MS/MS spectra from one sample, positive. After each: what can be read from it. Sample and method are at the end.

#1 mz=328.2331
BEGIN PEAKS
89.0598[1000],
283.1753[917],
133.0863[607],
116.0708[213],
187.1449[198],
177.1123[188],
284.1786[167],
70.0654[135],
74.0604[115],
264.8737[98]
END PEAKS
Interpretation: Ion formula probably C14H34NO7+. RT 1.8 min.
Fragment ions: m/z 89.0598 C4H9O2+; m/z 133.0863 C6H13O3+; m/z 177.1123 C8H17O4+; m/z 283.1753 C12H27O7+ loss of C2H7N

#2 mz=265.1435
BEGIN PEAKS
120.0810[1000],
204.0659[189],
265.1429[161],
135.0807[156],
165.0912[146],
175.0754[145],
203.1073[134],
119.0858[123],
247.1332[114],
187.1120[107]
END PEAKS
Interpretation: Losses from the precursor: H2O to 247.1332, C6H10O4 to 119.0858. Fragments with one fitting formula: 165.0912 C10H13O2+, 135.0807 C9H11O+, 120.0810 C8H10N+, 119.0858 C9H11+. Possible markers: 120.0810 (phenylalanine immonium). Formula: undetermined. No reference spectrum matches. RT 1.8 min.

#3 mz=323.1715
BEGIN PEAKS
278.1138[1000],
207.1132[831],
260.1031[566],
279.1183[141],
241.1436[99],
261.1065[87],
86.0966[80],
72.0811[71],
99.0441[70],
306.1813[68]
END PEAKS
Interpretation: Ion C15H23N4O4+, likely [M+H]+ of C15H22N4O4; structure open. This scan alone may not settle the call. RT 1.8 min.
Fragment ions: m/z 72.0811 C4H10N+; m/z 86.0966 C5H12N+; m/z 99.0441 C5H7O2+; m/z 207.1132 C11H15N2O2+; m/z 241.1436 C13H21O4+ loss of C2H2N4; m/z 260.1031 C13H14N3O3+ loss of C2H9NO; m/z 278.1138 C13H16N3O4+ loss of C2H7N

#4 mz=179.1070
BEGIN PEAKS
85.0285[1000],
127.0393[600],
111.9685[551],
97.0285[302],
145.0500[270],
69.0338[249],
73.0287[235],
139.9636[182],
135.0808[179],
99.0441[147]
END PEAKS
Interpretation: Fragments with one fitting formula: 135.0808 C9H11O+, 99.0441 C5H7O2+, 97.0285 C5H5O2+, 85.0285 C4H5O2+, 73.0287 C3H5O2+, 69.0338 C4H5O+. Formula: undetermined. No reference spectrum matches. RT 1.8 min.

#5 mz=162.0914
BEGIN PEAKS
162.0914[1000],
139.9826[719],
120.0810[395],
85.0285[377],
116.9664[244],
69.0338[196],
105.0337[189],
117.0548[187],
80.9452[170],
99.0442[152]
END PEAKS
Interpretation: Ion formula probably C10H12NO+. RT 1.8 min.

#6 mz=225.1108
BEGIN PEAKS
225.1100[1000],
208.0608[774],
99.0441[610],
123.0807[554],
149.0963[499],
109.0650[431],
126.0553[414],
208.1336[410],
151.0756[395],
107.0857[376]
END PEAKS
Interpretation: Ion formula probably C10H18NaO4+. This spectrum alone may not be enough to confirm it. RT 1.8 min.
Fragment ions: m/z 99.0441 C5H7O2+; m/z 107.0857 C8H11+; m/z 109.0650 C7H9O+; m/z 123.0807 C8H11O+; m/z 149.0963 C10H13O+ loss of H5NaO3; m/z 151.0756 C9H11O2+ loss of CH7NaO2; m/z 225.1100 C10H18NaO4+ precursor

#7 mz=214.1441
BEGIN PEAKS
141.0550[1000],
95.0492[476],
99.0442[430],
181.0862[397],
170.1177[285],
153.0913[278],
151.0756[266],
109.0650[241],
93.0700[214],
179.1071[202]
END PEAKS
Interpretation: Ion formula probably C11H20NO3+. RT 1.8 min.
Fragment ions: m/z 93.0700 C7H9+; m/z 95.0492 C6H7O+; m/z 99.0442 C5H7O2+; m/z 109.0650 C7H9O+; m/z 141.0550 C7H9O3+ loss of C4H11N; m/z 151.0756 C9H11O2+ loss of C2H9NO; m/z 153.0913 C9H13O2+ loss of C2H7NO; m/z 170.1177 C9H16NO2+ loss of C2H4O; m/z 179.1071 C11H15O2+ loss of H2O + NH3

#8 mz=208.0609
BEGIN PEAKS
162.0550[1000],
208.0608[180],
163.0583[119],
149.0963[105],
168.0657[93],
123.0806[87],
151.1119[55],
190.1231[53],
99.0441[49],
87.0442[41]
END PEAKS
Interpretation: Ion formula probably C10H10NO4+. This scan alone may not settle the call. RT 1.8 min.
Structure candidates for C10H9NO4 [M+H]+, most likely first: 6,8-dihydroxy-3,4-dihydroisoquinoline-3-carboxylic acid, O=C(O)C1Cc2cc(O)cc(O)c2C=N1, p=11%; other, p=89%
Fragment ions: m/z 87.0442 C4H7O2+; m/z 99.0441 C5H7O2+; m/z 162.0550 C9H8NO2+ loss of CH2O2; m/z 208.0608 C10H10NO4+ precursor

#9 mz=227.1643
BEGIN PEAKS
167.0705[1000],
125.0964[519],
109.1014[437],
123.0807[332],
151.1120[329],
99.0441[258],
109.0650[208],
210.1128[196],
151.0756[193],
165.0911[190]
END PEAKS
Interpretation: Ion C13H23O3+, likely [M+H]+ of C13H22O3; structure open. RT 1.8 min.
Fragment ions: m/z 99.0441 C5H7O2+; m/z 109.0650 C7H9O+; m/z 109.1014 C8H13+; m/z 123.0807 C8H11O+; m/z 125.0964 C8H13O+; m/z 151.1120 C10H15O+ loss of C3H8O2; m/z 165.0911 C10H13O2+ loss of C3H10O

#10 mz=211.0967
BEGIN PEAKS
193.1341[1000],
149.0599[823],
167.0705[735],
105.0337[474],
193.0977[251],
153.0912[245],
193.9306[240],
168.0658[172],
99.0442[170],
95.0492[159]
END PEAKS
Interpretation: Composition C11H15O4+; not identified further. RT 1.8 min.
Fragment ions: m/z 95.0492 C6H7O+; m/z 99.0442 C5H7O2+; m/z 105.0337 C7H5O+; m/z 149.0599 C9H9O2+ loss of C2H6O2; m/z 153.0912 C9H13O2+ loss of C2H2O2; m/z 167.0705 C9H11O3+ loss of C2H4O

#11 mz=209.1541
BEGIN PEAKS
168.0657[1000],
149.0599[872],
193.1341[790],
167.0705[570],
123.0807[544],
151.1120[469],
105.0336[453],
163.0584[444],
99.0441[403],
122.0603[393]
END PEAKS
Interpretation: Composition C13H21O2+; not identified further. This scan alone may not settle the call. RT 1.9 min.

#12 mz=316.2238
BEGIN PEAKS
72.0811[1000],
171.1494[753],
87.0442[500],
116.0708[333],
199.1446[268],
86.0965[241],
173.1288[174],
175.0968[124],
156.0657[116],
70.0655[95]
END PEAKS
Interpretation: Tentatively CC(C)C(N)C(=O)NC(C(=O)NC(C(=O)O)C(C)C)C(C)C or a related isomer (C15H29N3O4, [M+H]+). Class: Polypeptides. RT 1.9 min.
Structure candidates for C15H29N3O4 [M+H]+, most likely first: CC(C)C(N)C(=O)NC(C(=O)NC(C(=O)O)C(C)C)C(C)C, p=67%; other, p=33%
Fragment ions: m/z 70.0655 C4H8N+; m/z 72.0811 C4H10N+; m/z 86.0965 C5H12N+; m/z 87.0442 C4H7O2+; m/z 116.0708 C5H10NO2+; m/z 156.0657 C7H10NO3+; m/z 171.1494 C9H19N2O+; m/z 173.1288 C8H17N2O2+; m/z 175.0968 C8H15O4+; m/z 199.1446 C10H19N2O2+

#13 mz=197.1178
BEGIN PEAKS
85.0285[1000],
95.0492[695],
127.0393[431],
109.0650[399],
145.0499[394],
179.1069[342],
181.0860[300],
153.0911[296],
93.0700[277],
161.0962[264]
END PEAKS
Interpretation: Losses from the precursor: H2O to 179.1069, 2 H2O to 161.0962. Fragments with one fitting formula: 127.0393 C6H7O3+, 109.0650 C7H9O+, 95.0492 C6H7O+, 93.0700 C7H9+, 85.0285 C4H5O2+. Formula: undetermined. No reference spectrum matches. RT 1.9 min.

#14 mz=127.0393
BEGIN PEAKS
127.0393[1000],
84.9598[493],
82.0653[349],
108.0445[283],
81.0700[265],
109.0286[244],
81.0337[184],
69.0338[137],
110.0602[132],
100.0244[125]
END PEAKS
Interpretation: Ion formula probably C6H7O3+. This scan alone may not settle the call. RT 1.9 min.

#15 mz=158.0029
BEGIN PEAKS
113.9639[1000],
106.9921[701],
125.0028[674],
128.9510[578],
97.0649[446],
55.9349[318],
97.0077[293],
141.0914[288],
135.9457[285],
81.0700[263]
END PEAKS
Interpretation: Likely iron adduct ion: FeC5H10O2+. RT 1.9 min.

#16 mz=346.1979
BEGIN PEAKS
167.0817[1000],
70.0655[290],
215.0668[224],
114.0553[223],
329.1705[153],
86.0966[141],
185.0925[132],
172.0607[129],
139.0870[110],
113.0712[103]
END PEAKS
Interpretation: Ion C15H28N3O6+, likely [M+H]+ of C15H27N3O6; structure open. RT 1.9 min.
Fragment ions: m/z 70.0655 C4H8N+; m/z 86.0966 C5H12N+; m/z 113.0712 C5H9N2O+; m/z 114.0553 C5H8NO2+; m/z 139.0870 C7H11N2O+; m/z 167.0817 C8H11N2O2+; m/z 172.0607 C7H10NO4+; m/z 185.0925 C8H13N2O3+; m/z 215.0668 C8H11N2O5+; m/z 329.1705 C15H25N2O6+ loss of NH3

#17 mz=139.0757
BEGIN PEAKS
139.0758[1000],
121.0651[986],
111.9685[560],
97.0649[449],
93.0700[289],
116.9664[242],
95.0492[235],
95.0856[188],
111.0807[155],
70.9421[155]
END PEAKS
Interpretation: Ion C8H11O2+, likely [M+H]+ of C8H10O2; structure open. This scan alone may not settle the call. RT 1.9 min.
Fragment ions: m/z 93.0700 C7H9+ loss of CH2O2; m/z 95.0492 C6H7O+ loss of C2H4O; m/z 95.0856 C7H11+ loss of CO2; m/z 97.0649 C6H9O+ loss of C2H2O; m/z 111.0807 C7H11O+ loss of CO; m/z 121.0651 C8H9O+ loss of H2O; m/z 139.0758 C8H11O2+ precursor

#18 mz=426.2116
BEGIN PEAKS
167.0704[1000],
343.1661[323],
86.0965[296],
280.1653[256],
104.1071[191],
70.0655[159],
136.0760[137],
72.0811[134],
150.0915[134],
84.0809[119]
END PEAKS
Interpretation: Ion formula probably C21H32NO8+. This scan alone may not settle the call. RT 1.9 min.
Fragment ions: m/z 150.0915 C9H12NO+; m/z 167.0704 C9H11O3+

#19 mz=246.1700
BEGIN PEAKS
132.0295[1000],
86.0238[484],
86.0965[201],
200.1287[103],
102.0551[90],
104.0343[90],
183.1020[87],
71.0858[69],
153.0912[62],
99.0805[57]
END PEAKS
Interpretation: Ion formula probably C12H24NO4+. RT 1.9 min.
Fragment ions: m/z 71.0858 C5H11+; m/z 86.0238 C3H4NO2+; m/z 86.0965 C5H12N+; m/z 99.0805 C6H11O+; m/z 102.0551 C4H8NO2+; m/z 104.0343 C3H6NO3+; m/z 132.0295 C4H6NO4+; m/z 153.0912 C9H13O2+ loss of C3H11NO2; m/z 183.1020 C10H15O3+ loss of C2H9NO; m/z 200.1287 C10H18NO3+ loss of C2H6O

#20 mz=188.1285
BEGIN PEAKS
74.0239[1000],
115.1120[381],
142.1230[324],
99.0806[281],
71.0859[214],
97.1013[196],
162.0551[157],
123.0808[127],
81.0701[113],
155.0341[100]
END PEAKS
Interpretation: [M+H]+ of C9H17NO3; best candidate, uncertain: 2-amino-4-oxononanoic acid, CCCCCC(=O)CC(N)C(=O)O. Class: Carboxylic acids and derivatives. RT 1.9 min.
Structure candidates for C9H17NO3 [M+H]+, most likely first: 2-amino-4-oxononanoic acid, CCCCCC(=O)CC(N)C(=O)O, p=69%; other, p=31%
Fragment ions: m/z 71.0859 C5H11+; m/z 74.0239 C2H4NO2+; m/z 81.0701 C6H9+; m/z 97.1013 C7H13+ loss of C2H5NO3; m/z 99.0806 C6H11O+ loss of C3H7NO2; m/z 115.1120 C7H15O+ loss of C2H3NO2; m/z 123.0808 C8H11O+ loss of CH7NO2; m/z 142.1230 C8H16NO+ loss of CH2O2

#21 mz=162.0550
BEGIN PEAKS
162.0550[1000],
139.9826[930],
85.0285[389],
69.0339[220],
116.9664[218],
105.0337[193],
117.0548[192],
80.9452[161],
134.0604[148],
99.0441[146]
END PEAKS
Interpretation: Ion formula probably C9H8NO2+. RT 1.9 min.

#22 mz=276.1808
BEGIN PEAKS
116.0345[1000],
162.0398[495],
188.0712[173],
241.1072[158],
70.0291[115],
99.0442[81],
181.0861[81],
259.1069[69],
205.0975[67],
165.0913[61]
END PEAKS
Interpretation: Ion formula probably C13H26NO5+. This ion alone may not settle the call. RT 2.0 min.
Fragment ions: m/z 70.0291 C3H4NO+; m/z 99.0442 C5H7O2+; m/z 116.0345 C4H6NO3+; m/z 162.0398 C5H8NO5+; m/z 165.0913 C10H13O2+; m/z 181.0861 C10H13O3+ loss of C3H13NO2

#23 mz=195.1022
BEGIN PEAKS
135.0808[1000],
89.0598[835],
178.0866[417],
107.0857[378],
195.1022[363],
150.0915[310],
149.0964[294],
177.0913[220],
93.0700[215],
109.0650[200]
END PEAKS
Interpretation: Ion C11H15O3+, likely [M+H]+ of C11H14O3; structure open. RT 2.0 min.
Fragment ions: m/z 93.0700 C7H9+; m/z 107.0857 C8H11+ loss of C3H4O3; m/z 109.0650 C7H9O+ loss of C4H6O2; m/z 135.0808 C9H11O+ loss of C2H4O2; m/z 149.0964 C10H13O+ loss of CH2O2; m/z 177.0913 C11H13O2+ loss of H2O; m/z 195.1022 C11H15O3+ precursor

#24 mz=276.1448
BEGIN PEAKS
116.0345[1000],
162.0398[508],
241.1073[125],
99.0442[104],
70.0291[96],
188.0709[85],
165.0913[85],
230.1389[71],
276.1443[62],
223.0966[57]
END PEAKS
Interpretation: Ion formula probably C12H22NO6+. RT 2.0 min.
Fragment ions: m/z 70.0291 C3H4NO+; m/z 99.0442 C5H7O2+; m/z 116.0345 C4H6NO3+; m/z 162.0398 C5H8NO5+; m/z 165.0913 C10H13O2+; m/z 188.0709 C11H10NO2+ loss of CH12O4; m/z 223.0966 C12H15O4+ loss of 2 H2O + NH3; m/z 230.1389 C11H20NO4+ loss of CH2O2; m/z 241.1073 C12H17O5+ loss of H2O + NH3; m/z 276.1443 C12H22NO6+ precursor

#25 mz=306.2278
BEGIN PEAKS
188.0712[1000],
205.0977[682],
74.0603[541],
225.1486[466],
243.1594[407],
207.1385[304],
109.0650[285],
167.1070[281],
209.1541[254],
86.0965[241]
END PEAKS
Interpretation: Composition C15H32NO5+; not identified further. This scan alone may not settle the call. RT 2.0 min.
Fragment ions: m/z 109.0650 C7H9O+; m/z 167.1070 C10H15O2+; m/z 207.1385 C13H19O2+ loss of C2H13NO3; m/z 209.1541 C13H21O2+ loss of C2H11NO3; m/z 225.1486 C13H21O3+ loss of C2H11NO2; m/z 243.1594 C13H23O4+ loss of C2H9NO

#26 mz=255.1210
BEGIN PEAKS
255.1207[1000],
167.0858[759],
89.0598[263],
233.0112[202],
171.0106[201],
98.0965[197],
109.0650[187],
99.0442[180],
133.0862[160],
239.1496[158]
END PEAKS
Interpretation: Fragments with one fitting formula: 133.0862 C6H13O3+, 109.0650 C7H9O+, 99.0442 C5H7O2+, 98.0965 C6H12N+, 89.0598 C4H9O2+. Possible markers: 133.0862 (polyethylene glycol unit), 89.0598 (polyethylene glycol unit). Formula: undetermined. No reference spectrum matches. RT 2.0 min.

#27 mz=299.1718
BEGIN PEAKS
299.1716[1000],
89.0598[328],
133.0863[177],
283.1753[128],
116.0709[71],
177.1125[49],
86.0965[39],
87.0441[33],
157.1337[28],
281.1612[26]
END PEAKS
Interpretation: Fragments with one fitting formula: 157.1337 C8H17N2O+, 133.0863 C6H13O3+, 116.0709 C5H10NO2+, 89.0598 C4H9O2+, 87.0441 C4H7O2+, 86.0965 C5H12N+. Possible markers: 133.0863 (polyethylene glycol unit), 89.0598 (polyethylene glycol unit). Formula: undetermined. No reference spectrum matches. RT 2.0 min.

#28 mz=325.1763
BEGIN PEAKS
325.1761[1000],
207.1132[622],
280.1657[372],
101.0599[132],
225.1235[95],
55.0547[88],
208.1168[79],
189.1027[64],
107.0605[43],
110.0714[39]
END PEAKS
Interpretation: Ion formula probably C16H25N2O5+. This ion alone may not settle the call. RT 2.0 min.
Fragment ions: m/z 55.0547 C4H7+; m/z 101.0599 C5H9O2+; m/z 107.0605 C6H7N2+; m/z 189.1027 C11H13N2O+; m/z 207.1132 C11H15N2O2+; m/z 225.1235 C11H17N2O3+; m/z 325.1761 C16H25N2O5+ precursor

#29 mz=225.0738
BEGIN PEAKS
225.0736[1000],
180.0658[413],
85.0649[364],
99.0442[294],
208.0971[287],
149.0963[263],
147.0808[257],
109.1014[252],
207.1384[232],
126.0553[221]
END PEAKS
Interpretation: Ion formula probably C9H14NaO5+. This scan alone may not settle the call. RT 2.0 min.

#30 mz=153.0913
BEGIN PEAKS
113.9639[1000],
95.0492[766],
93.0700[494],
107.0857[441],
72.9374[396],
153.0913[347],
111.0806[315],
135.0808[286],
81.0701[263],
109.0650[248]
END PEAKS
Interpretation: Composition C9H13O2+; not identified further. RT 2.0 min.
Fragment ions: m/z 81.0701 C6H9+ loss of C3H4O2; m/z 93.0700 C7H9+ loss of C2H4O2; m/z 95.0492 C6H7O+ loss of C3H6O; m/z 107.0857 C8H11+ loss of CH2O2; m/z 109.0650 C7H9O+ loss of C2H4O; m/z 111.0806 C7H11O+ loss of C2H2O; m/z 135.0808 C9H11O+ loss of H2O; m/z 153.0913 C9H13O2+ precursor

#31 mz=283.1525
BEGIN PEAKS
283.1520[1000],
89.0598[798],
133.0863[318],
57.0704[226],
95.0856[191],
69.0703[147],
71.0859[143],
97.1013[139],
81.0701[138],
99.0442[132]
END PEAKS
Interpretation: Fragments with one fitting formula: 133.0863 C6H13O3+, 99.0442 C5H7O2+, 97.1013 C7H13+, 95.0856 C7H11+, 89.0598 C4H9O2+, 81.0701 C6H9+, 71.0859 C5H11+, 69.0703 C5H9+, 57.0704 C4H9+. Possible markers: 133.0863 (polyethylene glycol unit), 89.0598 (polyethylene glycol unit). Formula: undetermined. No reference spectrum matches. RT 2.0 min.

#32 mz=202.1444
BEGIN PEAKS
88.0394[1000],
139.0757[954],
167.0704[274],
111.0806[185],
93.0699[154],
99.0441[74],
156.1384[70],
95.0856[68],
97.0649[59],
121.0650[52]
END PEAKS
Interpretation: Ion formula probably C10H20NO3+. RT 2.0 min.
Fragment ions: m/z 88.0394 C3H6NO2+; m/z 93.0699 C7H9+; m/z 95.0856 C7H11+; m/z 97.0649 C6H9O+; m/z 99.0441 C5H7O2+; m/z 111.0806 C7H11O+ loss of C3H9NO2; m/z 121.0650 C8H9O+ loss of C2H11NO2; m/z 139.0757 C8H11O2+ loss of C2H9NO; m/z 156.1384 C9H18NO+ loss of CH2O2

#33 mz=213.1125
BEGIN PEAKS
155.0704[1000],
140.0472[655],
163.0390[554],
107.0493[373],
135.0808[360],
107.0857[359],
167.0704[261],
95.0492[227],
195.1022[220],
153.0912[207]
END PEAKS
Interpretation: Ion C11H17O4+, likely [M+H]+ of C11H16O4; structure open. This scan alone may not settle the call. RT 2.0 min.
Fragment ions: m/z 95.0492 C6H7O+; m/z 107.0493 C7H7O+; m/z 107.0857 C8H11+; m/z 135.0808 C9H11O+ loss of C2H6O3; m/z 140.0472 C7H8O3+•; m/z 153.0912 C9H13O2+ loss of C2H4O2; m/z 155.0704 C8H11O3+ loss of C3H6O; m/z 167.0704 C9H11O3+ loss of C2H6O; m/z 195.1022 C11H15O3+ loss of H2O

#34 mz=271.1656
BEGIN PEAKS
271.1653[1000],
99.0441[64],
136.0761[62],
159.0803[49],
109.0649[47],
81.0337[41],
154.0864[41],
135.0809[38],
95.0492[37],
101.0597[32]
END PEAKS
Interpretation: Ion formula probably C13H23N2O4+. This ion alone may not settle the call. RT 2.0 min.
Fragment ions: m/z 81.0337 C5H5O+; m/z 95.0492 C6H7O+; m/z 99.0441 C5H7O2+; m/z 101.0597 C5H9O2+; m/z 109.0649 C7H9O+; m/z 135.0809 C9H11O+; m/z 136.0761 C8H10NO+; m/z 154.0864 C8H12NO2+; m/z 159.0803 C11H11O+; m/z 271.1653 C13H23N2O4+ precursor

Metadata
Species: Homo sapiens
Mass spectrometer: Q Exactive
Study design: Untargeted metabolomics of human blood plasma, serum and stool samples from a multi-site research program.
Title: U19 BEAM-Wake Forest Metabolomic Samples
